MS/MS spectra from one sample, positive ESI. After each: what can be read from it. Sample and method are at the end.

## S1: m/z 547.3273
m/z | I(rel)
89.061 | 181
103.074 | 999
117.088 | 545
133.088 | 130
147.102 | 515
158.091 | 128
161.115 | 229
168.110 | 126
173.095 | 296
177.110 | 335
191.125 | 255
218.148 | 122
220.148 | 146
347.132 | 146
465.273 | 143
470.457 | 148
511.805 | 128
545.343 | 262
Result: Tentative composition C24H51O13+. This scan alone may not settle the call. Much of the strong signal is not assigned to this ion. RT = 4.5 min

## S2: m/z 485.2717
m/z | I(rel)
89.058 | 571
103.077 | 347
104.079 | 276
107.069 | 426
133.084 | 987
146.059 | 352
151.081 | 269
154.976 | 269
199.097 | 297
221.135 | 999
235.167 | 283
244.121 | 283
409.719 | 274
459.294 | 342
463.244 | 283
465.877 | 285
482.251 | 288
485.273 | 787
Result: Fragments with one fitting formula: 107.069 C4H11O3+, 89.058 C4H9O2+. Often a marker: 89.058 (polyethylene glycol unit); isomers are possible. No confident formula. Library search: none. RT = 4.3 min

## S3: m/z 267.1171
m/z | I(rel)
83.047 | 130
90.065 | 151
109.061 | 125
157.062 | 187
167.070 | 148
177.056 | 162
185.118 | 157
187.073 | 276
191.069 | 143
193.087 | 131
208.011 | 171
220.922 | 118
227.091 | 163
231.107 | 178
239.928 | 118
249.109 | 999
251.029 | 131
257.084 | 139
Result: No confident formula. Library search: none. RT = 2.9 min

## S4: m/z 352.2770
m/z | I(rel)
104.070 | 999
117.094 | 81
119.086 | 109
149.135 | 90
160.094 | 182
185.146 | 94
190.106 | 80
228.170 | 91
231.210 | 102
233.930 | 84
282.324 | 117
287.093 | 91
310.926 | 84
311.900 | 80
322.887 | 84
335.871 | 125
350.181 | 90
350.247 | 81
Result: Fragments with one fitting formula: 104.070 C4H10NO2+. No confident formula. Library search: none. RT = 5.1 min

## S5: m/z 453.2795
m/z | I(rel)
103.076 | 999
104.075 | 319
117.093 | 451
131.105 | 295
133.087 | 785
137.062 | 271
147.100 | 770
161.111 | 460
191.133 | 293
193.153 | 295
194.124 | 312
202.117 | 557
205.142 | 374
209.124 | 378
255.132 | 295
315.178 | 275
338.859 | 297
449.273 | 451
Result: Fragments with one fitting formula: 117.093 C6H13O2+. No confident formula. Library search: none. RT = 4.6 min

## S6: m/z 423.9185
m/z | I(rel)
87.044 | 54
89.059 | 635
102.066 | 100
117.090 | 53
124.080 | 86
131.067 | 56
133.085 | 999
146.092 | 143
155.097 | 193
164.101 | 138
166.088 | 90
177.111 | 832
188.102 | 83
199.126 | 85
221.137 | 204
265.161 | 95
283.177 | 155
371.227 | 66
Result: Fragments with one fitting formula: 89.059 C4H9O2+, 87.044 C4H7O2+. Often a marker: 89.059 (polyethylene glycol unit); isomers are possible. No confident formula. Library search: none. RT = 3.7 min

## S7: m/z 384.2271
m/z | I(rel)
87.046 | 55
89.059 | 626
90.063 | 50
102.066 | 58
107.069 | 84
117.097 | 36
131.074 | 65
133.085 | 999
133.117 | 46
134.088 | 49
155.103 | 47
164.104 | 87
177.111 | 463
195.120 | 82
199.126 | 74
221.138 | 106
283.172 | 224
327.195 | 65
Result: Fragments with one fitting formula: 107.069 C4H11O3+, 89.059 C4H9O2+, 87.046 C4H7O2+. Often a marker: 89.059 (polyethylene glycol unit); isomers are possible. No confident formula. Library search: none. RT = 3.2 min

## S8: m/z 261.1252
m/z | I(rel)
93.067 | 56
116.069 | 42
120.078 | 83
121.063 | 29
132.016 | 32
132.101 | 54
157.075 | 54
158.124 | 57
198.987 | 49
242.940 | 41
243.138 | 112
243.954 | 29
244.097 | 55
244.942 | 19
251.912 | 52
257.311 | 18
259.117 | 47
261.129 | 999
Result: Losses from the precursor: NH3 to 244.097. Fragments with one fitting formula: 116.069 C5H10NO2+. No confident formula. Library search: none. RT = 2.4 min

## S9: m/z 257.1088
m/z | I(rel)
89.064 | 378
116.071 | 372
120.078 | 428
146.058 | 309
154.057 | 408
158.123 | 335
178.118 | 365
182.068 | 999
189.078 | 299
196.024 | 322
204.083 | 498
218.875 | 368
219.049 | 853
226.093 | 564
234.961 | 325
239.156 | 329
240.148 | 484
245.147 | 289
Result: Fragments with one fitting formula: 116.071 C5H10NO2+. No confident formula. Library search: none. RT = 2.4 min

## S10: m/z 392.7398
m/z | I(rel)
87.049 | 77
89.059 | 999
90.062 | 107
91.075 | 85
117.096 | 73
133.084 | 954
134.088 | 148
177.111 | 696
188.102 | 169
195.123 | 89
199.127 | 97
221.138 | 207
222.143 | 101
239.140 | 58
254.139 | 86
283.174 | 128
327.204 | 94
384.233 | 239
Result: Fragments with one fitting formula: 91.075 C4H11O2+, 89.059 C4H9O2+. Often a marker: 89.059 (polyethylene glycol unit); isomers are possible. No confident formula. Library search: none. RT = 3.2 min

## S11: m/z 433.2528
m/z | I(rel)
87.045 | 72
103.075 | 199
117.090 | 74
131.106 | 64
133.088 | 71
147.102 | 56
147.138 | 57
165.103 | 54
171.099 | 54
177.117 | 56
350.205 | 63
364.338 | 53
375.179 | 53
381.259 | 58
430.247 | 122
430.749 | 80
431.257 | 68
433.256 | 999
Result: Fragments with one fitting formula: 147.138 C8H19O2+, 87.045 C4H7O2+. No confident formula. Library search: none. RT = 4.6 min

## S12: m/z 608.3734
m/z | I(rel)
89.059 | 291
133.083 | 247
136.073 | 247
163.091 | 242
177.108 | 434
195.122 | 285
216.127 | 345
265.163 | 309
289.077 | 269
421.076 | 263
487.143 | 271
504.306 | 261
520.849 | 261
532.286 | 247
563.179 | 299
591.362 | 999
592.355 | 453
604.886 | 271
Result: Fragments with one fitting formula: 89.059 C4H9O2+. Often a marker: 89.059 (polyethylene glycol unit); isomers are possible. No confident formula. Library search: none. RT = 3.0 min

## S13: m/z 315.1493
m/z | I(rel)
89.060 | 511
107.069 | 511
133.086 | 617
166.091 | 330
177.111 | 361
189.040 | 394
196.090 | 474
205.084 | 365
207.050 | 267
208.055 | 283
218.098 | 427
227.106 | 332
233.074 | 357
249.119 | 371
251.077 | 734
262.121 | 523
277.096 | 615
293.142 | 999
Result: Fragments with one fitting formula: 107.069 C4H11O3+, 89.060 C4H9O2+. Often a marker: 89.060 (polyethylene glycol unit); isomers are possible. No confident formula. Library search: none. RT = 3.0 min

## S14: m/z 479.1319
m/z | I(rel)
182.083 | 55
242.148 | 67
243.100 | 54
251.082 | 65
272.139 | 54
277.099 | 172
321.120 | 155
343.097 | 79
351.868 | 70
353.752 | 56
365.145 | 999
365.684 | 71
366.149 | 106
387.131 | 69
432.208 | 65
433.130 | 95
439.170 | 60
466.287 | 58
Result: Tentative formulas, best first: C22H27N2O6S2+ (72% of fragment height); C18H27N2O11S+ (72% of fragment height). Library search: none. RT = 2.3 min

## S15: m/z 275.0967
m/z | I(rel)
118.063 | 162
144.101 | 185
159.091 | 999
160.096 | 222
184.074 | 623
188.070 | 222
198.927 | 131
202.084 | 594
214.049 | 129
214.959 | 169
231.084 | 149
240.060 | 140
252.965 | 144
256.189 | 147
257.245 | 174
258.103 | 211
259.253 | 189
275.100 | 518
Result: Losses from the precursor: H2O + NH3 to 240.060. Tentative formulas, best first: C13H15N4OS+ (57% of fragment height). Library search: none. RT = 2.4 min

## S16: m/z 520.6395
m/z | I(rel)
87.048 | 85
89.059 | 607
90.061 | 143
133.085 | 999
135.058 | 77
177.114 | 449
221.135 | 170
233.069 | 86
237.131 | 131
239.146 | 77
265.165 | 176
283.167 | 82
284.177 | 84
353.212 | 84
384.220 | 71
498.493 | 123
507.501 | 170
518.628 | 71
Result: Fragments with one fitting formula: 89.059 C4H9O2+. Often a marker: 89.059 (polyethylene glycol unit); isomers are possible. No confident formula. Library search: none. RT = 3.9 min

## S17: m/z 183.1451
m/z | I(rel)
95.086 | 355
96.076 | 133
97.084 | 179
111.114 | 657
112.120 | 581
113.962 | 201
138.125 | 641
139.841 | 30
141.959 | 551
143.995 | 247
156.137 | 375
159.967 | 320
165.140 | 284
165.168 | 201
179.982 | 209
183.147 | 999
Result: Losses from the precursor: CH3NO to 138.125. No confident formula. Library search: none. RT = 4.2 min

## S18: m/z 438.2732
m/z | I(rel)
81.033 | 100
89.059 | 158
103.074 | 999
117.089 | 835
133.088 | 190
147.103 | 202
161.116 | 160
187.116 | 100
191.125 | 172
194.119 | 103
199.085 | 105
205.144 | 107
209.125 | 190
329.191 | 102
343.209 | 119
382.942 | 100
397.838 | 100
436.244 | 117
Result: Fragments with one fitting formula: 89.059 C4H9O2+. Often a marker: 89.059 (polyethylene glycol unit); isomers are possible. No confident formula. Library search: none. RT = 4.8 min

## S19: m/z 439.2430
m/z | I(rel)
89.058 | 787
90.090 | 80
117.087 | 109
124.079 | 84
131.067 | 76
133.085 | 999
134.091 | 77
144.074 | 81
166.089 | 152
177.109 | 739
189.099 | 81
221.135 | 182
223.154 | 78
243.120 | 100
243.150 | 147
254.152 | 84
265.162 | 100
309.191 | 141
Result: Fragments with one fitting formula: 90.090 C4H12NO+, 89.058 C4H9O2+. Often a marker: 89.058 (polyethylene glycol unit); isomers are possible. No confident formula. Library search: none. RT = 3.3 min

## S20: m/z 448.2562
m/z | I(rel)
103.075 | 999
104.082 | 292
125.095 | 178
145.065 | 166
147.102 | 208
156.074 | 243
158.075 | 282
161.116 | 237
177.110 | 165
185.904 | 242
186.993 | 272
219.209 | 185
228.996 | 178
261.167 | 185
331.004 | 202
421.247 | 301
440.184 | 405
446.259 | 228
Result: Losses from the precursor: HCN to 421.247. Fragments with one fitting formula: 104.082 C3H10N3O+. No confident formula. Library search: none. RT = 4.4 min

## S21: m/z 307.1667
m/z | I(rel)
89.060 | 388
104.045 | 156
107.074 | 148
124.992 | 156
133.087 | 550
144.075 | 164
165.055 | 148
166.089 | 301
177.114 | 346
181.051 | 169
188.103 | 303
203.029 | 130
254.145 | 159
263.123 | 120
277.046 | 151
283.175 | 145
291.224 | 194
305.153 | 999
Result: Fragments with one fitting formula: 89.060 C4H9O2+. Often a marker: 89.060 (polyethylene glycol unit); isomers are possible. Tentative formulas, best first: C16H23N2O4+ (54% of fragment height). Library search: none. RT = 3.0 min

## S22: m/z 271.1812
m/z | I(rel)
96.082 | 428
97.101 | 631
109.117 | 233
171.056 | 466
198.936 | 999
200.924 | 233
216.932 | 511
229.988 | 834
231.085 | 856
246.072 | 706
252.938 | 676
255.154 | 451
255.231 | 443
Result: Fragments with one fitting formula: 97.101 C7H13+, 96.082 C6H10N+. No confident formula. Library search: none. RT = 4.5 min

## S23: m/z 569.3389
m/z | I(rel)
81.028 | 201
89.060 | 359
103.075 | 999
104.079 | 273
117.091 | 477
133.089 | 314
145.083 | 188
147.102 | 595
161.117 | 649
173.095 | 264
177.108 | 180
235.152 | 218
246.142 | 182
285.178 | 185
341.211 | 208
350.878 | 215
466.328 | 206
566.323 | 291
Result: Fragments with one fitting formula: 89.060 C4H9O2+. Often a marker: 89.060 (polyethylene glycol unit); isomers are possible. No confident formula. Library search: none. RT = 4.5 min

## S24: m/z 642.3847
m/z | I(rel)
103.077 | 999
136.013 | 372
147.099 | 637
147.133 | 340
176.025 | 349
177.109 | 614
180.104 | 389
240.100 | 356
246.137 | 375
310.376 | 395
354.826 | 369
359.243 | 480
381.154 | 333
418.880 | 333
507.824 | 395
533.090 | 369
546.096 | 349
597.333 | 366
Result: Fragments with one fitting formula: 103.077 C5H11O2+. No confident formula. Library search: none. RT = 4.7 min

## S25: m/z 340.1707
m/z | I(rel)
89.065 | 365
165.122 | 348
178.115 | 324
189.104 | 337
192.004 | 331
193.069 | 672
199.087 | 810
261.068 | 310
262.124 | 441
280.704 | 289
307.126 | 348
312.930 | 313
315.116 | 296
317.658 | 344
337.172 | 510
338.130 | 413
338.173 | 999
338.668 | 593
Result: Losses from the precursor: C6H6 to 262.124. Fragments with one fitting formula: 165.122 C6H17N2O3+. No confident formula. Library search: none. RT = 3.0 min

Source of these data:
Organism or sample type: Homo sapiens
Mass spectrometer: maXis
Study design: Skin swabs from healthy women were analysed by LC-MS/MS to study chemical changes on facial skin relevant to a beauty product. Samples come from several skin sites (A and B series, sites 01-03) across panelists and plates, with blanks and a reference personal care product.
Method: C18 reverse phase, ESI positive, maXis
Material: facial skin swab
Extract: ethanol-water 1:1
Clinical group: healthy
Dataset: Shiseido skin samples
